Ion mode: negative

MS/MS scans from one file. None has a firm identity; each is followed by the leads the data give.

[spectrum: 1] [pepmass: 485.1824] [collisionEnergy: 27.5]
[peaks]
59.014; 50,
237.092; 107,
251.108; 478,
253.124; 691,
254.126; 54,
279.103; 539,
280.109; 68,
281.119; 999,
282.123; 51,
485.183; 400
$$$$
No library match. Formula candidates: C27H25N4O5- (score 0.18, explains 87%).

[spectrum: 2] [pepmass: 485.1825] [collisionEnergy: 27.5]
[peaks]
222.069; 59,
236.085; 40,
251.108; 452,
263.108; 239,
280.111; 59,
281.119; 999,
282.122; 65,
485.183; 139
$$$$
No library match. Formula candidates: C27H25N4O5- (score 0.22, explains 96%).

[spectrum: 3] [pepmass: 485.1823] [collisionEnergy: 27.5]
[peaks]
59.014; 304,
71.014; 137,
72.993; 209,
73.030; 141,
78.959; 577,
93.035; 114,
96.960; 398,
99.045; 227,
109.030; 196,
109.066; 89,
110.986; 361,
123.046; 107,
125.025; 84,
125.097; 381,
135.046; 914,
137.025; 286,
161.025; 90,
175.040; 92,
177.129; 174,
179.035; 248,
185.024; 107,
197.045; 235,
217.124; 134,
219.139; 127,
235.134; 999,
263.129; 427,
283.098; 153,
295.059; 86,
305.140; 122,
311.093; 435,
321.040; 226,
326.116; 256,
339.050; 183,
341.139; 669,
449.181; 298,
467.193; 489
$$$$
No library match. No formula scored well. By mass alone: 125.097 C8H13O-, 125.025 C6H5O3-, 123.046 C7H7O2-, 109.066 C7H9O-, 109.030 C6H5O2-, 99.045 C5H7O2-, 93.035 C6H5O-, 73.030 C3H5O2-, 72.993 C2HO3-, 71.014 C3H3O2-, 59.014 C2H3O2-.

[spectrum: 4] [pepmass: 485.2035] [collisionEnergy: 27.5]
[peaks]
57.034; 39 C3H5O-,
59.014; 570 C2H3O2-,
69.084; 49,
71.014; 294 C3H3O2-,
71.050; 54 C4H7O-,
73.030; 300 C3H5O2-,
83.014; 62 C4H3O2-,
83.050; 50 C5H7O-,
85.030; 65 C4H5O2-,
89.025; 43 C3H5O3-,
93.035; 44 C6H5O-,
97.030; 40 C5H5O2-,
101.025; 175 C4H5O3-,
113.025; 97 C5H5O3-,
133.030; 59 C8H5O2-,
134.038; 49,
151.077; 76 C9H11O2-,
160.016; 41,
161.046; 50 C6H9O5-,
163.077; 35 C10H11O2-,
175.040; 43 C10H7O3-,
177.020; 38 C9H5O4-,
191.071; 33 C11H11O3-,
193.050; 49 C10H9O4-,
233.119; 55 C14H17O3-,
235.061; 86 C12H11O5-,
235.134; 49 C14H19O3-,
245.118; 59 C15H17O3-,
248.106; 55,
251.130; 56 C14H19O4-,
263.129; 521 C15H19O4-,
265.145; 157 C15H21O4-,
281.140; 175 C15H21O5-,
425.184; 46 C21H29O9- (loss of C2H4O2),
443.193; 30 C21H31O10- (loss of C2H2O),
485.204; 999 C23H33O11- precursor
$$$$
Tentative composition C23H33O11-.

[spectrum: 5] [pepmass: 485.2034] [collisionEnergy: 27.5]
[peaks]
57.035; 59 C3H5O-,
59.014; 999 C2H3O2-,
71.014; 234 C3H3O2-,
73.030; 297 C3H5O2-,
75.009; 59 C2H3O3-,
83.014; 57 C4H3O2-,
85.030; 60 C4H5O2-,
89.025; 84 C3H5O3-,
96.960; 191,
97.030; 73 C5H5O2-,
101.025; 187 C4H5O3-,
113.025; 110 C5H5O3-,
161.046; 43 C6H9O5-,
161.072; 237,
175.088; 86,
189.067; 314,
201.128; 53 C14H17O-,
203.083; 74,
305.114; 47,
425.181; 46 C21H29O9- (loss of C2H4O2)
$$$$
C23H33O11-; most likely C23H34O11 as [M-H]-. No structure assigned.

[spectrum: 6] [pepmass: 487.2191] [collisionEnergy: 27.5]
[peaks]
59.014; 999 C2H3O2-,
71.014; 254 C3H3O2-,
73.030; 77 C3H5O2-,
83.014; 44 C4H3O2-,
85.030; 129 C4H5O2-,
89.024; 90 C3H5O3-,
101.024; 162 C4H5O3-,
113.025; 99 C5H5O3-,
131.035; 54 C5H7O4-,
161.046; 51 C6H9O5-,
191.056; 46 C7H11O6-,
313.166; 236 C16H25O6- (loss of C7H10O5),
445.208; 142 C21H33O10- (loss of C2H2O),
487.219; 53 C23H35O11- precursor
$$$$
Tentative composition C23H35O11-.

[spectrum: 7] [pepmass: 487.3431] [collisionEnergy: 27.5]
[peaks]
379.300; 5 C27H39O- (loss of C3H8O4),
409.312; 14 C28H41O2- (loss of C2H6O3),
487.343; 999 C30H47O5- precursor
$$$$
Ion formula C30H47O5-; adduct and structure open.

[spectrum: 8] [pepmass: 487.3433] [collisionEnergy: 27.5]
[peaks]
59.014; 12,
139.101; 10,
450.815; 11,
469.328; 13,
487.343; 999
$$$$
Ion formula C30H47O5-; adduct and structure open.

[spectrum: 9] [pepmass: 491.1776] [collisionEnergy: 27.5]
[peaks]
57.035; 935 C3H5O-,
59.014; 735 C2H3O2-,
99.045; 768 C5H7O2-,
101.025; 122 C4H5O3-,
109.030; 120 C6H5O2-,
125.025; 230 C6H5O3-,
134.037; 92,
135.045; 999 C8H7O2-,
161.025; 77 C9H5O3-,
179.036; 138 C9H7O4-,
185.025; 101,
267.066; 105 C16H11O4-,
295.062; 80
$$$$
C21H31O13-; most likely C21H32O13 as [M-H]-. No structure assigned.

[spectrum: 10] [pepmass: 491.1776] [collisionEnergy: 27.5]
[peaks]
59.014; 492 C2H3O2-,
61.988; 149,
71.014; 366 C3H3O2-,
72.993; 69 C2HO3-,
85.030; 72 C4H5O2-,
87.009; 93 C3H3O3-,
89.025; 976 C3H5O3-,
101.024; 108 C4H5O3-,
109.030; 143 C6H5O2-,
113.025; 164 C5H5O3-,
119.035; 137 C4H7O4-,
121.030; 93 C7H5O2-,
123.045; 93 C7H7O2-,
133.029; 89 C8H5O2-,
133.051; 999 C5H9O4-,
135.045; 674 C8H7O2-,
137.025; 59 C7H5O3-,
143.035; 60 C6H7O4-,
145.030; 129 C9H5O2-,
161.024; 145 C9H5O3-,
161.045; 92 C6H9O5-,
162.032; 187 C9H6O3-•,
167.035; 74 C8H7O4-,
177.056; 73 C10H9O3-,
179.035; 280 C9H7O4-,
179.057; 265 C6H11O6-,
181.051; 67 C9H9O4-,
195.066; 118 C10H11O4-,
233.046; 82 C12H9O5-,
239.072; 68 C15H11O3-,
260.995; 61,
267.066; 114 C16H11O4-,
295.062; 347,
357.119; 287 C16H21O9- (loss of C5H10O4),
431.229; 71,
433.127; 64
$$$$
Tentative composition C21H31O13-.

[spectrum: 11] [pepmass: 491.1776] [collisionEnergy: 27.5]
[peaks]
59.014; 492 C2H3O2-,
61.988; 149,
71.014; 366 C3H3O2-,
72.993; 69 C2HO3-,
85.030; 72 C4H5O2-,
87.009; 93 C3H3O3-,
89.025; 976 C3H5O3-,
101.024; 108 C4H5O3-,
109.030; 143 C6H5O2-,
113.025; 164 C5H5O3-,
119.035; 137 C4H7O4-,
121.030; 93 C7H5O2-,
123.045; 93 C7H7O2-,
133.029; 89 C8H5O2-,
133.051; 999 C5H9O4-,
135.045; 674 C8H7O2-,
137.025; 59 C7H5O3-,
143.035; 60 C6H7O4-,
145.030; 129 C9H5O2-,
161.024; 145 C9H5O3-,
161.045; 92 C6H9O5-,
162.032; 187 C9H6O3-•,
167.035; 74 C8H7O4-,
177.056; 73 C10H9O3-,
179.035; 280 C9H7O4-,
179.057; 265 C6H11O6-,
181.051; 67 C9H9O4-,
195.066; 118 C10H11O4-,
233.046; 82 C12H9O5-,
239.072; 68 C15H11O3-,
260.995; 61,
267.066; 114 C16H11O4-,
295.062; 347,
357.119; 287 C16H21O9- (loss of C5H10O4),
431.229; 71,
433.127; 64
$$$$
Tentative composition C21H31O13-.

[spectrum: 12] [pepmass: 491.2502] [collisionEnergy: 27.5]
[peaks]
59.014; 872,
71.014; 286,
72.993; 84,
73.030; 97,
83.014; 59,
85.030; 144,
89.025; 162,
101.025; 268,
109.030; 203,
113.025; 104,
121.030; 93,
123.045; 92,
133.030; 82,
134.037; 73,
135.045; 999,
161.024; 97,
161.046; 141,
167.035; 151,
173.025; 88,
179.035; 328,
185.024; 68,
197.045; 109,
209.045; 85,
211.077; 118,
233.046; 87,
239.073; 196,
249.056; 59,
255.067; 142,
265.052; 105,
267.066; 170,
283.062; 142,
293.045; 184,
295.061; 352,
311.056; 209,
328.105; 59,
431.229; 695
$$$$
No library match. Formula candidates: C23H39O11- (score 0.78, explains 74%). Assuming C23H39O11-: main product ions: 431.229 C21H35O9-, 267.066 C16H11O4-, 265.052 C16H9O4-, 255.067 C15H11O4-, 249.056 C16H9O3-, 233.046 C12H9O5-, 211.077 C14H11O2-, 209.045 C10H9O5-, 179.035 C9H7O4-, 167.035 C8H7O4-, 161.046 C6H9O5-, 161.024 C9H5O3-, 135.045 C8H7O2-, 133.030 C8H5O2-, 123.045 C7H7O2-, 121.030 C7H5O2-, 113.025 C5H5O3-, 109.030 C6H5O2-, 101.025 C4H5O3-, 89.025 C3H5O3-, 85.030 C4H5O2-, 83.014 C4H3O2-, 73.030 C3H5O2-, 72.993 C2HO3-, 71.014 C3H3O2-, 59.014 C2H3O2-. Precursor loses C2H4O2 to 431.229.

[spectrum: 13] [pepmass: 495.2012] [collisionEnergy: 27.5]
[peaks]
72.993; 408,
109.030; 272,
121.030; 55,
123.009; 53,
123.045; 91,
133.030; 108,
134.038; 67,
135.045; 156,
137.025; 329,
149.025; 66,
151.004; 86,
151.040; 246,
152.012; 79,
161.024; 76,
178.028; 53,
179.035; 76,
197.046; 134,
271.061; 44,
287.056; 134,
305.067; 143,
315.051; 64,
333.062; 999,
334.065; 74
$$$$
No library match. Formula candidates: C20H35N2O10S- (score 0.63, explains 100%); C28H31O8- (score 0.31, explains 96%). Assuming C20H35N2O10S-: fragment formulas: 333.062 C8H17N2O10S-, 315.051 C8H15N2O9S-, 305.067 C7H17N2O9S-, 287.056 C7H15N2O8S-, 197.046 C9H9O5-, 179.035 C9H7O4-, 161.024 C9H5O3-, 151.040 C8H7O3-, 149.025 C8H5O3-, 137.025 C7H5O3-, 135.045 C8H7O2-, 133.030 C8H5O2-, 123.045 C7H7O2-, 121.030 C7H5O2-, 109.030 C6H5O2-, 72.993 C2HO3-.

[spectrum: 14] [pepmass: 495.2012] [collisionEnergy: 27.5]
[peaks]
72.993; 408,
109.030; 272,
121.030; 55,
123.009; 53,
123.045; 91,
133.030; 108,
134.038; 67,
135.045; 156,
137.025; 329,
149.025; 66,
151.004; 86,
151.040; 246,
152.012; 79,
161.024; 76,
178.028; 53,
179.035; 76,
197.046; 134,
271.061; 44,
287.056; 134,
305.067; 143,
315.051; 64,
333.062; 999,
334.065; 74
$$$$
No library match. Formula candidates: C20H35N2O10S- (score 0.63, explains 100%); C28H31O8- (score 0.31, explains 96%). Assuming C20H35N2O10S-: fragments: 333.062 C8H17N2O10S-, 315.051 C8H15N2O9S-, 305.067 C7H17N2O9S-, 287.056 C7H15N2O8S-, 197.046 C9H9O5-, 179.035 C9H7O4-, 161.024 C9H5O3-, 151.040 C8H7O3-, 149.025 C8H5O3-, 137.025 C7H5O3-, 135.045 C8H7O2-, 133.030 C8H5O2-, 123.045 C7H7O2-, 121.030 C7H5O2-, 109.030 C6H5O2-, 72.993 C2HO3-.

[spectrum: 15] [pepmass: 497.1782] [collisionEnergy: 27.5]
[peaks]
59.014; 60 C2H3O2-,
80.051; 71 C5H6N-,
94.066; 61 C6H8N-,
106.030; 91 C6H4NO-,
120.045; 155 C7H6NO-,
121.053; 99,
122.061; 364 C7H8NO-,
124.077; 537 C7H10NO-,
136.040; 95 C7H6NO2-,
148.041; 789 C8H6NO2-,
150.056; 313 C8H8NO2-,
161.025; 85 C9H5O3-,
166.051; 116 C8H8NO3-,
168.067; 85 C8H10NO3-,
212.096; 81,
215.119; 85 C13H15N2O-,
225.067; 91 C13H9N2O2-,
227.119; 246 C14H15N2O-,
231.113; 199 C13H15N2O2-,
240.090; 205 C14H12N2O2-•,
241.098; 76 C14H13N2O2-,
243.114; 188 C14H15N2O2-,
255.114; 364 C15H15N2O2-,
272.117; 104 C15H16N2O3-•,
273.125; 784 C15H17N2O3-,
275.104; 181 C14H15N2O4-,
291.135; 87 C15H19N2O4-,
299.104; 157 C16H15N2O4- (loss of C6H14O7),
316.107; 242 C16H16N2O5-•,
317.114; 999 C16H17N2O5- (loss of C6H12O6),
334.117; 95,
335.125; 245 C16H19N2O6- (loss of C6H10O5),
437.156; 251 C20H25N2O9- (loss of C2H4O2),
479.168; 665 C22H27N2O10- (loss of H2O),
480.171; 69,
497.177; 87 C22H29N2O11- precursor
$$$$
Tentative composition C22H29N2O11-.

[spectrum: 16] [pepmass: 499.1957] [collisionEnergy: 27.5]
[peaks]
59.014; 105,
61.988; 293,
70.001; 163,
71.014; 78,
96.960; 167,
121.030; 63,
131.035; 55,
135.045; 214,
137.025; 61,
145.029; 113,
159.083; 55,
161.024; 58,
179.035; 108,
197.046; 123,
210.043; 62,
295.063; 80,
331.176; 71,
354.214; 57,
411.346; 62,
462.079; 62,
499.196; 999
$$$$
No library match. No formula scored well. By mass alone: 71.014 C3H3O2-, 59.014 C2H3O2-.
